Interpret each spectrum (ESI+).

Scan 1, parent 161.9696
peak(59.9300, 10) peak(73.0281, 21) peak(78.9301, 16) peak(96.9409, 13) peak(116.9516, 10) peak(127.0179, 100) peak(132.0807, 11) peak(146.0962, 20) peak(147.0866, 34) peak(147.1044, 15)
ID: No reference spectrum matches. Formula: undetermined. Retention time: 14.0 min.

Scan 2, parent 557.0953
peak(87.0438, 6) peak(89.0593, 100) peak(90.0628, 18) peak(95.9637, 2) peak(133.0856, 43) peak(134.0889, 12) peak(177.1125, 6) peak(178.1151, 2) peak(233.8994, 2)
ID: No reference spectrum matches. Formula: undetermined. Retention time: 13.6 min.

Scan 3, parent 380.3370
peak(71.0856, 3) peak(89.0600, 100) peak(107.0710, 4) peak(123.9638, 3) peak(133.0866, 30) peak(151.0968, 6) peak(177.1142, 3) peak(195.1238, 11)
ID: Likely 3,6,9,12-Tetraoxatetracosan-1-ol, CCCCCCCCCCCCOCCOCCOCCOCCO or a close isomer (C20H42O5, [M+NH4]+). Likely class: Organooxygen compounds. Retention time: 16.6 min.
Annotated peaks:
- 107.0710: C4H11O3+
- 151.0968: C6H15O4+
Structure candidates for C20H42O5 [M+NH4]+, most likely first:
- 3,6,9,12-Tetraoxatetracosan-1-ol, CCCCCCCCCCCCOCCOCCOCCOCCO: 0.34
- 2-[2-[2-(2-dodecan-2-yloxyethoxy)ethoxy]ethoxy]ethanol, CCCCCCCCCCC(C)OCCOCCOCCOCCO: 0.09
- 2-[2-[2-(2-dodecan-3-yloxyethoxy)ethoxy]ethoxy]ethanol, CCCCCCCCCC(CC)OCCOCCOCCOCCO: 0.06
- not listed: 0.51

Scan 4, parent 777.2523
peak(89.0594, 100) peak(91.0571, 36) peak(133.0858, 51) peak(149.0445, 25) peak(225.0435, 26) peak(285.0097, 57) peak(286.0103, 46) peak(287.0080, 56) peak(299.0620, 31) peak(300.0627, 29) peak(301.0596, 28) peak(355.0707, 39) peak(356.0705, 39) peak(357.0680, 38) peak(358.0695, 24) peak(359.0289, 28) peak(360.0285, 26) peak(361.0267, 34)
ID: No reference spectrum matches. Formula: undetermined. Retention time: 13.3 min.

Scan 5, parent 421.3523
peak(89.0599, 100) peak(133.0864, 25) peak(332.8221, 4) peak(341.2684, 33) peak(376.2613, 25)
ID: Ion formula probably C23H49O6+. Retention time: 14.7 min.
Annotated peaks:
- 341.2684: C20H37O4+
Structure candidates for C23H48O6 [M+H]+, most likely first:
- 2-[2-[2-[2-(2-tridecoxyethoxy)ethoxy]ethoxy]ethoxy]ethanol, CCCCCCCCCCCCCOCCOCCOCCOCCOCCO: 0.14
- CCC(CCCCCCOCCOCCOCCOCCOCCO)CC(C)C: 0.04
- CC(C)CC(C)CCCC(C)CCOCCOCCOCCOCCOCCO: 0.03
- not listed: 0.79

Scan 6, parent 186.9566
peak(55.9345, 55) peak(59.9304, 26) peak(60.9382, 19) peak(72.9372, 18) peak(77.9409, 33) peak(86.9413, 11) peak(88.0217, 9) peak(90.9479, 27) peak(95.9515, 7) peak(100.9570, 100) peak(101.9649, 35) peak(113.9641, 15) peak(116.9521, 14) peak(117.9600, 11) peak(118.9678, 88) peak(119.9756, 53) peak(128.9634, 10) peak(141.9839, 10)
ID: Likely inorganic or metal-containing ion. Retention time: 12.3 min.

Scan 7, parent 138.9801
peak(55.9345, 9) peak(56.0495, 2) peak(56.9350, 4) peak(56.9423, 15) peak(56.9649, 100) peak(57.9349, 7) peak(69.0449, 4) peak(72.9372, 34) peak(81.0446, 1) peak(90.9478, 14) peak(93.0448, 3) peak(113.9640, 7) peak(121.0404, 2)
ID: Likely inorganic or metal-containing ion. Retention time: 14.0 min.

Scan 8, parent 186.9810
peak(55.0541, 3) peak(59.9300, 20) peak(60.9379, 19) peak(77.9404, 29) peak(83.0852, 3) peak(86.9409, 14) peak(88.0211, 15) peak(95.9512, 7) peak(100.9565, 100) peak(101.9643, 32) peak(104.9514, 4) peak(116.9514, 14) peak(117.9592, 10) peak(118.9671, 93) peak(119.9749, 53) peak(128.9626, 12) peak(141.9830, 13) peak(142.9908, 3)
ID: Likely inorganic or metal-containing ion. Retention time: 16.1 min.

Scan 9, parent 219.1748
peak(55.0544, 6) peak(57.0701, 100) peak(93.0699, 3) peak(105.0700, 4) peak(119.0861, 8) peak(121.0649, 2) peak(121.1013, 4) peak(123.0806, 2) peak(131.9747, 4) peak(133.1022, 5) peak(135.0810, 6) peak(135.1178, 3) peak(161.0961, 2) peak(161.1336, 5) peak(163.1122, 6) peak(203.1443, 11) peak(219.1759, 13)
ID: Tentatively 3,5-Di-tert-butyl-4-hydroxybenzyl alcohol, CC(C)(C)c1cc(CO)cc(C(C)(C)C)c1O (C15H24O2, [M+H-H2O]+). Retention time: 12.4 min.
Annotated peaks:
- 55.0544: C4H7+
- 57.0701: C4H9+
- 119.0861: C9H11+
- 121.1013: C9H13+
- 135.0810: C9H11O+
- 163.1122: C11H15O+
- 219.1759: C15H23O+ precursor
Structure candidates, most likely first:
- 3,5-Di-tert-butyl-4-hydroxybenzyl alcohol, CC(C)(C)c1cc(CO)cc(C(C)(C)C)c1O as [M+H-H2O]+: 0.51
- C=C1C=C(C(C)(C)C)C(=O)C(C(C)(C)C)=C1 as [M+H]+: 0.05
- not listed: 0.44

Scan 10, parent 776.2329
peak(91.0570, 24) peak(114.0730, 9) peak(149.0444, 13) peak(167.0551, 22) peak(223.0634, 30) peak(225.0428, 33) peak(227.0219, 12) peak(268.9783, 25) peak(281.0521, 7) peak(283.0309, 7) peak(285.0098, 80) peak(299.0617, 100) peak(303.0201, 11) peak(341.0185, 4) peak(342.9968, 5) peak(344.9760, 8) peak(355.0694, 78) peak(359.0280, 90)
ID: Likely siloxane background ion. Retention time: 15.7 min.

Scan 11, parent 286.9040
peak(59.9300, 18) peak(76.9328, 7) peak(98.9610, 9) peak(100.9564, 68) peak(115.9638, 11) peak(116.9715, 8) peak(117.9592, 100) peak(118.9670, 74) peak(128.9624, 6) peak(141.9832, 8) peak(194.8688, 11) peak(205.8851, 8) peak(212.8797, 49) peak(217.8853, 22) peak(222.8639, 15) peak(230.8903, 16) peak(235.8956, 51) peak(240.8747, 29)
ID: Likely inorganic or metal-containing ion. Retention time: 14.4 min.

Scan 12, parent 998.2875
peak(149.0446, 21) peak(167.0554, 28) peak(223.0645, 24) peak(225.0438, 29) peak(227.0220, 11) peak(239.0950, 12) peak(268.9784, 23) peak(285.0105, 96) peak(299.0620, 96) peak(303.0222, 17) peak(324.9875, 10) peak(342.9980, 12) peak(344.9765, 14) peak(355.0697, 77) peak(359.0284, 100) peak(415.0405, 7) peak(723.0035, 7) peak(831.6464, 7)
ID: Likely siloxane background ion. Retention time: 16.1 min.

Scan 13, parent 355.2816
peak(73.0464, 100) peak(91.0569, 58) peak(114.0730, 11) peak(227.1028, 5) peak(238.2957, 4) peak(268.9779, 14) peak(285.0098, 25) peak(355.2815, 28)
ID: Likely siloxane background ion. Retention time: 16.5 min.

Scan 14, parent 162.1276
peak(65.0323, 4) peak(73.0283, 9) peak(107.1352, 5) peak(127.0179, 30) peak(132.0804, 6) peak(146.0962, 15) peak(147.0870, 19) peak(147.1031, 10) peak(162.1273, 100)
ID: Ion formula probably C11H16N+. Retention time: 14.7 min.

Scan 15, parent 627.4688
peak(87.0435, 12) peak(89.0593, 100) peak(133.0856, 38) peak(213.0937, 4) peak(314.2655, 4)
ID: Ion formula probably C32H67O11+. Retention time: 13.5 min.
Annotated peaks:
- 87.0435: C4H7O2+
- 89.0593: C4H9O2+
- 133.0856: C6H13O3+

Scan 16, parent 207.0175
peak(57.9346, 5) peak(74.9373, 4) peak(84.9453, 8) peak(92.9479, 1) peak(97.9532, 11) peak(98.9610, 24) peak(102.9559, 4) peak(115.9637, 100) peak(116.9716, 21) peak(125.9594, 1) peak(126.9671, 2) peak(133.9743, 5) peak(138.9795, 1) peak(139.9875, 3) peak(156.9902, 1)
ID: Likely inorganic or metal-containing ion. Retention time: 15.2 min.

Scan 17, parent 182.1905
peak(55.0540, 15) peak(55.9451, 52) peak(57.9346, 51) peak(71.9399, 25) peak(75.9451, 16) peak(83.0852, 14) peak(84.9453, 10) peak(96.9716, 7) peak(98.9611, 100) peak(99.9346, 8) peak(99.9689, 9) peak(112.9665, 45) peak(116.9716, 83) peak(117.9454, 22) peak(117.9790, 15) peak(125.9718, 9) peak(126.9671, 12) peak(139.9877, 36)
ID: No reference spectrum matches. Formula: undetermined. Retention time: 14.1 min.

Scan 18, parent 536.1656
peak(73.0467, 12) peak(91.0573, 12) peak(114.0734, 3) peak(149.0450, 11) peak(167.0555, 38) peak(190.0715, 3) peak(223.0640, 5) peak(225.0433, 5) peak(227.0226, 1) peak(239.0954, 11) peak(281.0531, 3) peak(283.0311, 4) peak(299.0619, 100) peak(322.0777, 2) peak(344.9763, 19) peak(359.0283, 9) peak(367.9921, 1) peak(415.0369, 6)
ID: Likely siloxane background ion. Retention time: 14.7 min.

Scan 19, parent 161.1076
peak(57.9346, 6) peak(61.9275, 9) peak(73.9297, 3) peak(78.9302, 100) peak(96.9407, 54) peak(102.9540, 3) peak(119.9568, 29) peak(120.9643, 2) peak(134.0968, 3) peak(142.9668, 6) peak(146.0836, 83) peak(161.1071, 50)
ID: Ion C10H13N2+, likely [M+H]+ of C10H12N2; structure open. Much of the strong signal is not assigned to this ion. Retention time: 13.8 min.

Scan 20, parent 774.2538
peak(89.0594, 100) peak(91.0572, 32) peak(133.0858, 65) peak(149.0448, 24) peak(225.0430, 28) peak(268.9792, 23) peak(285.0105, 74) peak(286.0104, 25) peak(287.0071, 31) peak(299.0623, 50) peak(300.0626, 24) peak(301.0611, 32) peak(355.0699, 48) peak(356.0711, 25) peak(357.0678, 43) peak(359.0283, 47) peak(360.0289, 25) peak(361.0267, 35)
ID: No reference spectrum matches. Formula: undetermined. Retention time: 13.3 min.

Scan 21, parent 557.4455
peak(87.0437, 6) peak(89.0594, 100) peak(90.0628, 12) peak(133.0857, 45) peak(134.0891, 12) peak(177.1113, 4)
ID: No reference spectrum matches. Tentative formulas, best first: C32H61O7+ (score 0.08, explains 75%). Retention time: 14.2 min.

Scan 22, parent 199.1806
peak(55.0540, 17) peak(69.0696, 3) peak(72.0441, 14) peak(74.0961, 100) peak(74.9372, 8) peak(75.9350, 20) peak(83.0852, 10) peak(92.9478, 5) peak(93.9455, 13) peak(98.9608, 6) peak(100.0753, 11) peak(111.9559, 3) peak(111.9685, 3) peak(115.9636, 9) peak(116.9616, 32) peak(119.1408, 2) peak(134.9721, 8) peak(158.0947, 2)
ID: Ion formula probably C11H23N2O+. This spectrum alone may not be enough to confirm it. Retention time: 13.8 min.
Annotated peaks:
- 55.0540: C4H7+
- 72.0441: C3H6NO+
- 74.0961: C4H12N+
- 83.0852: C6H11+
- 100.0753: C5H10NO+
Structure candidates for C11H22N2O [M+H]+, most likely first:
- 3-cyclohexyl-1,1-diethylurea, CCN(CC)C(=O)NC1CCCCC1: 0.14
- not listed: 0.86

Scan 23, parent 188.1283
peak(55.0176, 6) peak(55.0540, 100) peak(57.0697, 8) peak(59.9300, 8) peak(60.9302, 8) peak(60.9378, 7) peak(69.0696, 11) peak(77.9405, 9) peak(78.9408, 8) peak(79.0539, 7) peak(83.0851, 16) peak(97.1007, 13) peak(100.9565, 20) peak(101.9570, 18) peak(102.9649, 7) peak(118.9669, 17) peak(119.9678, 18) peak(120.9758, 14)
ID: Ion formula probably C9H18NO3+. This spectrum alone may not be enough to confirm it. Retention time: 13.5 min.
Annotated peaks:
- 55.0176: C3H3O+
- 55.0540: C4H7+
- 57.0697: C4H9+
- 69.0696: C5H9+
- 79.0539: C6H7+
- 83.0851: C6H11+
- 97.1007: C7H13+

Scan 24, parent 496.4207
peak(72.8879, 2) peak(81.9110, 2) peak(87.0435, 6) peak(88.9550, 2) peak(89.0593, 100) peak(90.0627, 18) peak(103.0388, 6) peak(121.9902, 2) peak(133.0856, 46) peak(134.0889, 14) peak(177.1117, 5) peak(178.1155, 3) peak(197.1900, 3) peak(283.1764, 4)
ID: Ion C26H58NO7+, likely [M+NH4]+ of C26H54O7; structure open. Retention time: 15.9 min.
Annotated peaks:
- 87.0435: C4H7O2+
- 103.0388: C4H7O3+
Structure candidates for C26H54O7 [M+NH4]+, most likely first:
- 3,6,9,12,15,18-Hexaoxadotriacontan-1-ol, CCCCCCCCCCCCCCOCCOCCOCCOCCOCCOCCO: 0.30
- CCCCCCCCCCCCC(C)OCCOCCOCCOCCOCCOCCO (in silico): 0.07
- not listed: 0.63

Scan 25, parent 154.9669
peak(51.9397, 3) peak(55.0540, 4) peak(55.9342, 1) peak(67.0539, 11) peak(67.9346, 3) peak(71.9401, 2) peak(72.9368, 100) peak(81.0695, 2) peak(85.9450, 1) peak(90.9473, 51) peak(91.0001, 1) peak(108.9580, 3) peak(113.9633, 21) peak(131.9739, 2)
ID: Likely inorganic or metal-containing ion. Retention time: 13.8 min.

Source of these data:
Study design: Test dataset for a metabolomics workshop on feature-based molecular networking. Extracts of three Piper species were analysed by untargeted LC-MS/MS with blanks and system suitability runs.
Sample metadata: run type: standard; method: Orbitrap ID-X, LC-MS/MS
Dataset: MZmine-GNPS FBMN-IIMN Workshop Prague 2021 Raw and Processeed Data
